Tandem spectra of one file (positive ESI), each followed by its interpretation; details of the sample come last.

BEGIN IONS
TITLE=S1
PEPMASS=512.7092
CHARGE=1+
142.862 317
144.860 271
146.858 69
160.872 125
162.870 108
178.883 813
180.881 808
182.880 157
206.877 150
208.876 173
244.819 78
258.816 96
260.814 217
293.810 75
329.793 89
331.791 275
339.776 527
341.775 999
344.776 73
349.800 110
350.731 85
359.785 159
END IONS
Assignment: Likely inorganic or metal-containing ion. RT 50 s.

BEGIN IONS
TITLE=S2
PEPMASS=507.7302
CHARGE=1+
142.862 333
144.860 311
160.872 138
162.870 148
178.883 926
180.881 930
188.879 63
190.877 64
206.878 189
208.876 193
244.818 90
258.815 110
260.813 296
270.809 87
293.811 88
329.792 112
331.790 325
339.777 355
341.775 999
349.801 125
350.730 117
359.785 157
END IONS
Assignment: Likely inorganic or metal-containing ion. RT 49 s.

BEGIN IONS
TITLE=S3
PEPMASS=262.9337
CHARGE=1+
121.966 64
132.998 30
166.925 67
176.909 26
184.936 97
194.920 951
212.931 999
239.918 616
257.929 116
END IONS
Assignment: Likely inorganic or metal-containing ion. RT 49 s.

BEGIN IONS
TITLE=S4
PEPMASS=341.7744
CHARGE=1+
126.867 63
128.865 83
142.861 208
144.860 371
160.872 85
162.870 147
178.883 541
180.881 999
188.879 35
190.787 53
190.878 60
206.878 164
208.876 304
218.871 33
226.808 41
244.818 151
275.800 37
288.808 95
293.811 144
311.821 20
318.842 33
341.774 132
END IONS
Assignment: Likely inorganic or metal-containing ion. RT 50 s.

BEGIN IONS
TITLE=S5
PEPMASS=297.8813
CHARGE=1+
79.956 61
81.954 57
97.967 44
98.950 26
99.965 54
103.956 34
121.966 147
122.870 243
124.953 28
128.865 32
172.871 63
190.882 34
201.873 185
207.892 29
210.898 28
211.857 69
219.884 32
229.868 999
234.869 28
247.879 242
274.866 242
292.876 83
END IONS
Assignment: Likely inorganic or metal-containing ion. RT 49 s.

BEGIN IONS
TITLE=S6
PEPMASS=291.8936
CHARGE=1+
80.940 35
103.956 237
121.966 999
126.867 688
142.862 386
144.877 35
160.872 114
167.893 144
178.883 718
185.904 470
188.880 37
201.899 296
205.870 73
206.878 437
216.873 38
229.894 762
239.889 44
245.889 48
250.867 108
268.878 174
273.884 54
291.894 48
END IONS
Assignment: Likely inorganic or metal-containing ion. RT 49 s.

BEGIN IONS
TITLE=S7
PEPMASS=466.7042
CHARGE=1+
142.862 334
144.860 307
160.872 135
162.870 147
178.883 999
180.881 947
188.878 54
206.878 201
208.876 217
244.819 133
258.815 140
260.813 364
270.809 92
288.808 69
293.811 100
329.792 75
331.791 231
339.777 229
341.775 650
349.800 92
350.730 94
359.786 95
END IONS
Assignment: Likely inorganic or metal-containing ion. RT 50 s.

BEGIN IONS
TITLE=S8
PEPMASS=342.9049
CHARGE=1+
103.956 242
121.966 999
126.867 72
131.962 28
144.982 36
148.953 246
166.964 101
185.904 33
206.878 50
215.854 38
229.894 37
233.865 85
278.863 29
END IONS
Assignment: Likely inorganic or metal-containing ion. RT 49 s.

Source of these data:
MS platform: Q Exactive
This injection: run type: standard; material: domoic acid standard
Data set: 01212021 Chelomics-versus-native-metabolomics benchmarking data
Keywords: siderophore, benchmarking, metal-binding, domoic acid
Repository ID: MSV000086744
